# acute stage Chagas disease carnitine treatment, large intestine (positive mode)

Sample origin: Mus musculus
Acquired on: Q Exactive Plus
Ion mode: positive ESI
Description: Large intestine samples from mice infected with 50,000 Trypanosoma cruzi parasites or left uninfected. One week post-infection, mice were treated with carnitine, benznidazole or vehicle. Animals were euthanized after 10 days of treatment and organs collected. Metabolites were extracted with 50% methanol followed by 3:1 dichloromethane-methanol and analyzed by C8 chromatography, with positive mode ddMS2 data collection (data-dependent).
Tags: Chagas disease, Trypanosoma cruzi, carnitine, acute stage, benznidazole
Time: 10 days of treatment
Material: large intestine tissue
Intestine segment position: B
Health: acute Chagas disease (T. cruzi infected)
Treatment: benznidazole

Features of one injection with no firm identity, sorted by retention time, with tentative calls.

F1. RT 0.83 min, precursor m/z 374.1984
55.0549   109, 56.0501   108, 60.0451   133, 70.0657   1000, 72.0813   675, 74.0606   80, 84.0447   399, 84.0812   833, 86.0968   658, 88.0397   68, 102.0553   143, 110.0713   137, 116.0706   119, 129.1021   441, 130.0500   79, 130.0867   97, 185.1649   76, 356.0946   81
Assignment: Low-mass fragments fit 130.0867 C6H12NO2+, 130.0500 C5H8NO3+, 116.0706 C5H10NO2+, 110.0713 C5H8N3+, 102.0553 C4H8NO2+, 88.0397 C3H6NO2+, 86.0968 C5H12N+, 84.0812 C5H10N+, 84.0447 C4H6NO+, 74.0606 C3H8NO+, 72.0813 C4H10N+, 70.0657 C4H8N+, 60.0451 C2H6NO+, 56.0501 C3H6N+, 55.0549 C4H7+. Possible markers: 86.0968 (leucine or isoleucine immonium), 84.0812 (lysine or pipecolate immonium), 84.0447 (glutamate or glutamine fragment). Formula: undetermined. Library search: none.

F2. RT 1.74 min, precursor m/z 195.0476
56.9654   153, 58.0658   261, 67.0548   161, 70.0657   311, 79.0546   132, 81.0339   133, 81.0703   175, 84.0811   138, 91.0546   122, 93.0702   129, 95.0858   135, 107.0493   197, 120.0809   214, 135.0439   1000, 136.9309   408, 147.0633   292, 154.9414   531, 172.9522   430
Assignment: Low-mass fragments fit 107.0493 C7H7O+, 93.0702 C7H9+, 91.0546 C7H7+, 81.0703 C6H9+, 81.0339 C5H5O+, 79.0546 C6H7+, 67.0548 C5H7+. Formula: undetermined. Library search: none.

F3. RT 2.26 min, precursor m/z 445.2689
56.0502   95 (C3H6N+), 70.0657   1000 (C4H8N+), 72.0813   558 (C4H10N+), 74.0605   77 (C3H8NO+), 84.0448   212 (C4H6NO+), 84.0812   789 (C5H10N+), 86.0968   704 (C5H12N+), 107.0493   105 (C7H7O+), 110.0714   206 (C5H8N3+), 116.0707   102 (C5H10NO2+), 120.0808   163 (C8H10N+), 126.0914   367 (C7H12NO+), 129.1022   263 (C6H13N2O+), 143.1178   91 (C7H15N2O+), 206.1168   80, 286.1754   92 (C13H24N3O4+), 314.1701   114 (C14H24N3O5+), 443.2737   96
Assignment: Likely formula C20H36N4O7 ([M+H]+, ion C20H37N4O7+).
Chance of each structure for C20H36N4O7 [M+H]+: CCC(C)C(NC(=O)C(C)NC(=O)C(CCC(=O)O)NC(=O)C(N)CC(C)C)C(=O)O (in silico) 0.10 | something else 0.90

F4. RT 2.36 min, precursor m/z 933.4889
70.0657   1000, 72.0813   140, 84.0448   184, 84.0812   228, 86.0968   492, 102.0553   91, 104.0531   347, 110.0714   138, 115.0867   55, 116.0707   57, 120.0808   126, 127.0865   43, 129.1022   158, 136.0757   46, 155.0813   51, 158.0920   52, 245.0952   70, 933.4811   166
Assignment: Low-mass fragments fit 158.0920 C6H12N3O2+, 120.0808 C8H10N+, 116.0707 C5H10NO2+, 115.0867 C5H11N2O+, 110.0714 C5H8N3+, 102.0553 C4H8NO2+, 86.0968 C5H12N+, 84.0812 C5H10N+, 84.0448 C4H6NO+, 72.0813 C4H10N+, 70.0657 C4H8N+. Possible markers: 86.0968 (leucine or isoleucine immonium), 84.0812 (lysine or pipecolate immonium), 84.0448 (glutamate or glutamine fragment). Formula: undetermined. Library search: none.

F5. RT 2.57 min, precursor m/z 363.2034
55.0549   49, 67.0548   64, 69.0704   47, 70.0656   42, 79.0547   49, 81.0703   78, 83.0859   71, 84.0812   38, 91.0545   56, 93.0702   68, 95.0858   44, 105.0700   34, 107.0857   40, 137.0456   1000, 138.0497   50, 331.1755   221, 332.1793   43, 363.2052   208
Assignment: Low-mass fragments fit 93.0702 C7H9+, 91.0545 C7H7+, 83.0859 C6H11+, 81.0703 C6H9+, 67.0548 C5H7+. Formula candidates: C18H27N4O4+, score 0.09. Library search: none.

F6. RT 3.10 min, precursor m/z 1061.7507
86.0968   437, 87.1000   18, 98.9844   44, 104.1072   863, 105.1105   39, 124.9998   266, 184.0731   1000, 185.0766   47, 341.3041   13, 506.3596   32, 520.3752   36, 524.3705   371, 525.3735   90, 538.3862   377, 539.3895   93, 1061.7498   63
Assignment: Low-mass fragments fit 104.1072 C5H14NO+, 86.0968 C5H12N+. Possible markers: 104.1072 (choline). Formula: undetermined. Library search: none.

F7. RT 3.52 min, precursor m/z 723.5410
60.0814   53 (C3H10N+), 67.0548   38, 71.0735   47, 79.0547   28, 81.0703   31, 86.0968   367 (C5H12N+), 91.0545   28, 93.0701   31, 95.0858   25, 98.9844   32, 124.9998   199, 146.9815   62 (C2H5NaO4P+), 184.0731   1000, 185.0766   100, 361.2727   41, 364.2600   29, 540.4745   41 (C34H63NNaO2+), 664.4662   57 (C36H68NNaO6P+)
Assignment: Ion formula probably C39H77N2NaO6P+.

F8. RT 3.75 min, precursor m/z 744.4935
55.0549   46 (C4H7+), 57.0706   43 (C4H9+), 60.0815   61 (C3H10N+), 67.0548   94 (C5H7+), 69.0704   53 (C5H9+), 79.0547   67 (C6H7+), 81.0704   83 (C6H9+), 86.0968   325 (C5H12N+), 91.0546   63 (C7H7+), 93.0702   63 (C7H9+), 95.0859   67 (C7H11+), 120.9662   148, 124.9998   198, 164.0081   139 (C2H8NNaO4P+), 184.0732   1000, 185.0768   40, 701.4502   58 (C39H67NaO7P+), 744.4868   40 (precursor)
Assignment: Ion formula probably C41H72NNaO7P+.

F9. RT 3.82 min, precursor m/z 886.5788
67.0548   227 (C5H7+), 69.0340   100 (C4H5O+), 69.0704   131 (C5H9+), 79.0547   209 (C6H7+), 81.0704   210 (C6H9+), 86.0968   330 (C5H12N+), 91.0546   183 (C7H7+), 93.0703   147 (C7H9+), 95.0859   172 (C7H11+), 104.1073   92 (C5H14NO+), 122.0600   146 (C7H8NO+), 124.9998   259 (C2H6O4P+), 184.0732   1000 (C5H15NO4P+), 188.0918   125 (C8H14NO4+), 220.0365   95 (C7H11NO5P+), 279.2675   140 (C19H35O+), 583.5083   272 (C39H67O3+), 584.5123   108
Assignment: Ion formula probably C47H85NO12P+. Another ion of the same compound would help confirm this.

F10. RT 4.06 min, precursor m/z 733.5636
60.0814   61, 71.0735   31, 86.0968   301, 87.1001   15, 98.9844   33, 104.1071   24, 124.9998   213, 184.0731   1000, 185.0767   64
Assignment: Low-mass fragments fit 86.0968 C5H12N+, 60.0814 C3H10N+. Formula: undetermined. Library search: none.

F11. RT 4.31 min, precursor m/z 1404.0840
97.1015   55 (C7H13+), 107.0854   53 (C8H11+), 109.1013   65 (C8H13+), 121.1011   89 (C9H13+), 124.9995   38, 135.1164   80 (C10H15+), 184.0729   183 (C5H15NO4P+), 266.2833   99, 279.2687   58 (C19H35O+), 313.2726   58, 339.2884   1000 (C21H39O3+), 340.2913   143, 364.2602   496 (C18H39NO4P+), 365.2610   61, 561.5229   193, 562.5273   52, 702.5409   83, 703.5476   37
Assignment: Probably PE O-34:2, C39H76NO7P, as [2M+H]+. Another ion of the same compound would help confirm this.

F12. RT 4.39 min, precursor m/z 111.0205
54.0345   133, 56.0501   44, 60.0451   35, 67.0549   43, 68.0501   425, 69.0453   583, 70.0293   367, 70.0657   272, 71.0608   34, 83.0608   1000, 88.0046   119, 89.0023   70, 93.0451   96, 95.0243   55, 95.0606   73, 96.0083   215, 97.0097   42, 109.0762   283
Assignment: Low-mass fragments fit 96.0083 C4H2NO2+, 95.0243 C4H3N2O+. Formula: undetermined. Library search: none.

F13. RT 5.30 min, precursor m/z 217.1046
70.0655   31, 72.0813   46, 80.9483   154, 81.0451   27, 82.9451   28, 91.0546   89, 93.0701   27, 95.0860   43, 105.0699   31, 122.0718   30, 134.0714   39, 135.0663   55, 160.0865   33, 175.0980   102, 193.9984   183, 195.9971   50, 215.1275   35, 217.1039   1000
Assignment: Low-mass fragments fit 134.0714 C7H8N3+, 105.0699 C8H9+, 93.0701 C7H9+, 91.0546 C7H7+, 81.0451 C4H5N2+, 72.0813 C4H10N+, 70.0655 C4H8N+. Possible markers: 91.0546 (benzyl or tropylium), 70.0655 (proline immonium). Formula: undetermined. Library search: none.

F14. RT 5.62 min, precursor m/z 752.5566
55.0549   398 (C4H7+), 57.0706   434 (C4H9+), 67.0548   675 (C5H7+), 69.0704   433 (C5H9+), 71.0861   260 (C5H11+), 79.0547   472 (C6H7+), 81.0703   609 (C6H9+), 86.0968   1000 (C5H12N+), 91.0546   496 (C7H7+), 93.0702   454 (C7H9+), 95.0859   502 (C7H11+), 120.9661   259, 146.9817   998, 164.0082   258, 184.0732   809 (C5H15NO4P+), 361.2731   820 (C23H37O3+), 392.2918   305 (C20H43NO4P+), 694.5140   392
Assignment: Ion formula probably C43H79NO7P+. This scan alone may not settle the call.

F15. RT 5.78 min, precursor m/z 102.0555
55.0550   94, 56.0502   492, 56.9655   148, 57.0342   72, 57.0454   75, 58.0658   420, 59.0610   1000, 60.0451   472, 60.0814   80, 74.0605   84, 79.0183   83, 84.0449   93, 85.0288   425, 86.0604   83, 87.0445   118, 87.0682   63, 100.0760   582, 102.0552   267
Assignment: Likely formula C4H7NO2 ([M+H]+, ion C4H8NO2+).

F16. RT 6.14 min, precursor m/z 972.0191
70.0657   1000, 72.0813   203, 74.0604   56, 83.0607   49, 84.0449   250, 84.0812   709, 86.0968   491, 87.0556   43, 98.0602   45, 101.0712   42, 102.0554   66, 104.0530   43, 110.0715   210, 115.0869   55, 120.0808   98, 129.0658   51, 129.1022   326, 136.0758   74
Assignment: Low-mass fragments fit 129.0658 C5H9N2O2+, 120.0808 C8H10N+, 115.0869 C5H11N2O+, 110.0715 C5H8N3+, 102.0554 C4H8NO2+, 86.0968 C5H12N+, 84.0812 C5H10N+, 84.0449 C4H6NO+, 74.0604 C3H8NO+, 72.0813 C4H10N+, 70.0657 C4H8N+. Possible markers: 110.0715 (histidine immonium), 86.0968 (leucine or isoleucine immonium), 84.0812 (lysine or pipecolate immonium). Formula: undetermined. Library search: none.

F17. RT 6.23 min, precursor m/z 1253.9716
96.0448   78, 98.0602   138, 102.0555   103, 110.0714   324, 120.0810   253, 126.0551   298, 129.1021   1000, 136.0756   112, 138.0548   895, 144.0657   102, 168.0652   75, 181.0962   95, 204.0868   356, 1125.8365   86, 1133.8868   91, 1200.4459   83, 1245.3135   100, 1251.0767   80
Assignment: Low-mass fragments fit 144.0657 C6H10NO3+, 120.0810 C8H10N+, 110.0714 C5H8N3+, 102.0555 C4H8NO2+, 98.0602 C5H8NO+, 96.0448 C5H6NO+. Possible markers: 120.0810 (phenylalanine immonium), 110.0714 (histidine immonium). Formula: undetermined. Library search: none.

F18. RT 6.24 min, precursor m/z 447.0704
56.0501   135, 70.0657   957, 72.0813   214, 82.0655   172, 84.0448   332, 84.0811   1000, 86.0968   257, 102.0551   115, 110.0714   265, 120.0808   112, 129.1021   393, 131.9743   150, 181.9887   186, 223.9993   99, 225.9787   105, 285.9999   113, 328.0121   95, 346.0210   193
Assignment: Low-mass fragments fit 120.0808 C8H10N+, 110.0714 C5H8N3+, 102.0551 C4H8NO2+, 86.0968 C5H12N+, 84.0811 C5H10N+, 84.0448 C4H6NO+, 82.0655 C5H8N+, 72.0813 C4H10N+, 70.0657 C4H8N+, 56.0501 C3H6N+. Possible markers: 110.0714 (histidine immonium), 86.0968 (leucine or isoleucine immonium), 84.0811 (lysine or pipecolate immonium). Formula: undetermined. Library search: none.

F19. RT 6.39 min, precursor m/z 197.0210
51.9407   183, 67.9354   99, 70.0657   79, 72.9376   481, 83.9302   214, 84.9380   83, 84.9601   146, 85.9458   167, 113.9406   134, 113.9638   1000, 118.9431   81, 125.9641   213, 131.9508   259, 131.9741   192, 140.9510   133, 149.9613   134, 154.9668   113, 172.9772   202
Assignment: Likely inorganic or metal-containing ion.

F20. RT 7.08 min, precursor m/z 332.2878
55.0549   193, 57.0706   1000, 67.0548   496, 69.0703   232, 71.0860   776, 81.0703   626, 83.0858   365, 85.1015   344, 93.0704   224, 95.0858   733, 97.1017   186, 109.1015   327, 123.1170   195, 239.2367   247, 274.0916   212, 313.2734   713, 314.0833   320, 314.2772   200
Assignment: Ion formula probably C19H39O4+. What was isolated is the M+1 isotope of that ion.
